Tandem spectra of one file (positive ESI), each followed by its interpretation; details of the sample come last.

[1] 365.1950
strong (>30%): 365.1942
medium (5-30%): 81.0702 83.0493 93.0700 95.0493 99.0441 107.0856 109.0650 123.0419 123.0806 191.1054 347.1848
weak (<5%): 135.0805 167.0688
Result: Ion formula probably C18H30NaO6+. This scan alone may not settle the call. It comes off at 9.7 min.
Fragment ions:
- m/z 365.1942 precursor
- m/z 347.1848 C18H28NaO5+ (H2O lost)
- m/z 191.1054 C10H16NaO2+
- m/z 167.0688 C7H12NaO3+
- m/z 135.0805 C9H11O+
- m/z 123.0806 C8H11O+
- m/z 123.0419 C5H8NaO2+
- m/z 109.0650 C7H9O+
- m/z 107.0856 C8H11+
- m/z 99.0441 C5H7O2+
- m/z 95.0493 C6H7O+
- m/z 93.0700 C7H9+
- m/z 83.0493 C5H7O+
- m/z 81.0702 C6H9+

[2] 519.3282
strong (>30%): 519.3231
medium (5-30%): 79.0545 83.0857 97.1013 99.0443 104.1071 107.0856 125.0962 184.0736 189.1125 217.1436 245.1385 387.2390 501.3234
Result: Fragments with one fitting formula: 125.0962 C8H13O+, 107.0856 C8H11+, 104.1071 C5H14NO+, 99.0443 C5H7O2+, 97.1013 C7H13+, 83.0857 C6H11+, 79.0545 C6H7+. Possible markers: 104.1071 (choline). No formula scored well. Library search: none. It comes off at 10.4 min.

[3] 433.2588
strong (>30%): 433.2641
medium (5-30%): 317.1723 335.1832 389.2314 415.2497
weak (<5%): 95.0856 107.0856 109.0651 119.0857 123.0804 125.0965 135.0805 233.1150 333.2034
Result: Precursor loses H2O to 415.2497. Fragments with one fitting formula: 135.0805 C9H11O+, 125.0965 C8H13O+, 123.0804 C8H11O+, 119.0857 C9H11+, 109.0651 C7H9O+, 107.0856 C8H11+, 95.0856 C7H11+. No formula scored well. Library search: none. It comes off at 10.6 min.

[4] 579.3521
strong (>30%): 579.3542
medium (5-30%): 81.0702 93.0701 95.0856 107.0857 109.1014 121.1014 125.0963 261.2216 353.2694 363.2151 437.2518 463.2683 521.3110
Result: Ion formula probably C32H51O9+. This scan alone may not settle the call. It comes off at 10.7 min.
Fragment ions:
- m/z 579.3542 precursor
- m/z 521.3110 C29H45O8+ (C3H6O lost)
- m/z 463.2683 C26H39O7+
- m/z 353.2694 C21H37O4+
- m/z 261.2216 C18H29O+
- m/z 125.0963 C8H13O+
- m/z 121.1014 C9H13+
- m/z 109.1014 C8H13+
- m/z 107.0857 C8H11+
- m/z 95.0856 C7H11+
- m/z 93.0701 C7H9+
- m/z 81.0702 C6H9+

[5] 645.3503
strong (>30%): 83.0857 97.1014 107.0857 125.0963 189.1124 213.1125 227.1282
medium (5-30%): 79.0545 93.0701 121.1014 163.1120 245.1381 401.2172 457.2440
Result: Fragments with one fitting formula: 163.1120 C11H15O+, 125.0963 C8H13O+, 121.1014 C9H13+, 107.0857 C8H11+, 97.1014 C7H13+, 93.0701 C7H9+, 83.0857 C6H11+, 79.0545 C6H7+. Candidate ion formulas, none certain: C32H53O13+ 0.36; C33H49N4O9+ 0.14. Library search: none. It comes off at 10.8 min.

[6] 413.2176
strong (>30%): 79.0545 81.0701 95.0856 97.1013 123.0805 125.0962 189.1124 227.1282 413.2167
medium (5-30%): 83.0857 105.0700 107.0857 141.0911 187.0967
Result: Candidate ion formulas, none certain: C21H33O8+ 0.87. If right, neutral C21H32O8, [M+H]+. Assuming C21H33O8+: main product ions: 227.1282 C12H19O4+, 189.1124 C9H17O4+, 187.0967 C9H15O4+, 141.0911 C8H13O2+, 125.0962 C8H13O+, 123.0805 C8H11O+, 107.0857 C8H11+, 105.0700 C8H9+, 97.1013 C7H13+, 95.0856 C7H11+, 83.0857 C6H11+, 81.0701 C6H9+, 79.0545 C6H7+. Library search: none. It comes off at 10.9 min.

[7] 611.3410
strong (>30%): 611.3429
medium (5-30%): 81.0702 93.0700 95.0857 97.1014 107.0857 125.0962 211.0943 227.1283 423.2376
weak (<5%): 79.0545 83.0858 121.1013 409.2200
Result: Fragments with one fitting formula: 125.0962 C8H13O+, 121.1013 C9H13+, 107.0857 C8H11+, 97.1014 C7H13+, 95.0857 C7H11+, 93.0700 C7H9+, 83.0858 C6H11+, 81.0702 C6H9+, 79.0545 C6H7+. No formula scored well. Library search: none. It comes off at 11.3 min.

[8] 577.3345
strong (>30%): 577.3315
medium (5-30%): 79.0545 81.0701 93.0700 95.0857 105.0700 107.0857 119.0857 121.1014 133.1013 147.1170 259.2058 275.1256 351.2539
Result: Fragments with one fitting formula: 147.1170 C11H15+, 133.1013 C10H13+, 121.1014 C9H13+, 119.0857 C9H11+, 107.0857 C8H11+, 105.0700 C8H9+, 95.0857 C7H11+, 93.0700 C7H9+, 81.0701 C6H9+, 79.0545 C6H7+. Candidate ion formulas, none certain: C30H50NaO9+ 0.27. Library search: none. It comes off at 11.9 min.

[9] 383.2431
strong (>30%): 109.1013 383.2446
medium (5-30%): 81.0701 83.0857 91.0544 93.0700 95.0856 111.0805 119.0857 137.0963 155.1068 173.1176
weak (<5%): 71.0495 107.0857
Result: Ion formula probably C21H35O6+. It comes off at 12.2 min.
Fragment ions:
- m/z 383.2446 precursor
- m/z 173.1176 C9H17O3+
- m/z 155.1068 C9H15O2+
- m/z 137.0963 C9H13O+
- m/z 119.0857 C9H11+
- m/z 111.0805 C7H11O+
- m/z 109.1013 C8H13+
- m/z 107.0857 C8H11+
- m/z 95.0856 C7H11+
- m/z 93.0700 C7H9+
- m/z 91.0544 C7H7+
- m/z 83.0857 C6H11+
- m/z 81.0701 C6H9+
- m/z 71.0495 C4H7O+

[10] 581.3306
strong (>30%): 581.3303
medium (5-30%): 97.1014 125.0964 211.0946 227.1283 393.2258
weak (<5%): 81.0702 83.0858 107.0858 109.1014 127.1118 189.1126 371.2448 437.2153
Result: Ion formula probably C29H50NaO10+. It comes off at 12.6 min.
Fragment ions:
- m/z 581.3303 precursor
- m/z 437.2153 C21H34NaO8+
- m/z 393.2258 C20H34NaO6+
- m/z 371.2448 C20H35O6+
- m/z 227.1283 C12H19O4+
- m/z 211.0946 C9H16NaO4+
- m/z 189.1126 C9H17O4+
- m/z 127.1118 C8H15O+
- m/z 125.0964 C8H13O+
- m/z 109.1014 C8H13+
- m/z 107.0858 C8H11+
- m/z 97.1014 C7H13+
- m/z 83.0858 C6H11+
- m/z 81.0702 C6H9+

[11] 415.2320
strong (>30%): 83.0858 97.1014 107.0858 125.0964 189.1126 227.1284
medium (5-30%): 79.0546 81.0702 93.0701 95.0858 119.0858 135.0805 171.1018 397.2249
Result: Candidate ion formulas, none certain: C21H35O8+ 0.75. Assuming C21H35O8+: assigned ions: 227.1284 C12H19O4+, 189.1126 C9H17O4+, 171.1018 C9H15O3+, 135.0805 C9H11O+, 125.0964 C8H13O+, 119.0858 C9H11+, 107.0858 C8H11+, 97.1014 C7H13+, 95.0858 C7H11+, 93.0701 C7H9+, 83.0858 C6H11+, 81.0702 C6H9+, 79.0546 C6H7+. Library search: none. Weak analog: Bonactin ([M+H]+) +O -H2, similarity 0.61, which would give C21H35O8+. It comes off at 12.7 min.

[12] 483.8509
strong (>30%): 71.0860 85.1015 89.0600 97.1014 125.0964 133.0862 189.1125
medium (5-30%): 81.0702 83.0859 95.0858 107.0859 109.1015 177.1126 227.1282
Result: Fragments with one fitting formula: 133.0862 C6H13O3+, 125.0964 C8H13O+, 109.1015 C8H13+, 107.0859 C8H11+, 97.1014 C7H13+, 95.0858 C7H11+, 89.0600 C4H9O2+, 85.1015 C6H13+, 83.0859 C6H11+, 81.0702 C6H9+, 71.0860 C5H11+. Possible markers: 133.0862 (polyethylene glycol unit), 89.0600 (polyethylene glycol unit). No formula scored well. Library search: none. It comes off at 13.2 min.

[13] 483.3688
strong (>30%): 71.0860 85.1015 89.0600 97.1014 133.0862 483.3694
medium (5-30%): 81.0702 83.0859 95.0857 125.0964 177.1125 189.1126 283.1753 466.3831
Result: Candidate ion formulas, none certain: C28H51O6+ 0.71. If right, neutral C28H50O6, [M+H]+. Assuming C28H51O6+: peaks explained: 189.1126 C9H17O4+, 125.0964 C8H13O+, 97.1014 C7H13+, 95.0857 C7H11+, 85.1015 C6H13+, 83.0859 C6H11+, 81.0702 C6H9+, 71.0860 C5H11+. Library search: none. It comes off at 13.2 min.

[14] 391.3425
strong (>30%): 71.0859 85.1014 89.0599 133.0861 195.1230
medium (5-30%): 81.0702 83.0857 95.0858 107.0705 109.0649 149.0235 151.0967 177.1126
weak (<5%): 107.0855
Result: Tentatively 2-[2-[2-(2-tetradecoxyethoxy)ethoxy]ethoxy]ethanol, CCCCCCCCCCCCCCOCCOCCOCCOCCO or a related isomer (C22H46O5, [M+H]+). Class: Organooxygen compounds. It comes off at 13.8 min.
Fragment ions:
- m/z 195.1230 C8H19O5+
- m/z 151.0967 C6H15O4+
- m/z 109.0649 C7H9O+
- m/z 107.0855 C8H11+
- m/z 107.0705 C4H11O3+
- m/z 95.0858 C7H11+
- m/z 85.1014 C6H13+
- m/z 83.0857 C6H11+
- m/z 81.0702 C6H9+
- m/z 71.0859 C5H11+
Chance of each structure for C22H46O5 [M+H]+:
- 2-[2-[2-(2-tetradecoxyethoxy)ethoxy]ethoxy]ethanol, CCCCCCCCCCCCCCOCCOCCOCCOCCO: 62%
- none of these: 38%

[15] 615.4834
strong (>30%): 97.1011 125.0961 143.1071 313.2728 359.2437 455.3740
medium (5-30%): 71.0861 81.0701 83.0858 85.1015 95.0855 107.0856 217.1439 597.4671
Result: Ion formula probably C35H67O8+. It comes off at 15.3 min.
Fragment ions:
- m/z 455.3740 C27H51O5+
- m/z 359.2437 C19H35O6+
- m/z 217.1439 C11H21O4+
- m/z 143.1071 C8H15O2+
- m/z 125.0961 C8H13O+
- m/z 107.0856 C8H11+
- m/z 97.1011 C7H13+
- m/z 95.0855 C7H11+
- m/z 85.1015 C6H13+
- m/z 83.0858 C6H11+
- m/z 81.0701 C6H9+
- m/z 71.0861 C5H11+

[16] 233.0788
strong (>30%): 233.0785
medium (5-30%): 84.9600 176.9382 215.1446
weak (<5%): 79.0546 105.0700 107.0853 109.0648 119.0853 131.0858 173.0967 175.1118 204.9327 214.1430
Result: Fragments with one fitting formula: 131.0858 C10H11+, 119.0853 C9H11+, 109.0648 C7H9O+, 107.0853 C8H11+, 105.0700 C8H9+, 79.0546 C6H7+. No formula scored well. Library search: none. It comes off at 15.8 min.

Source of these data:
Organism: Solanum lycopersicum
Acquired on: Q Exactive
Run details: extract: methanol-water (1:1); method: Scherzo column, positive ESI, Q Exactive; material: Placenta
Project: Tomato Endophyte Positive Mode
MassIVE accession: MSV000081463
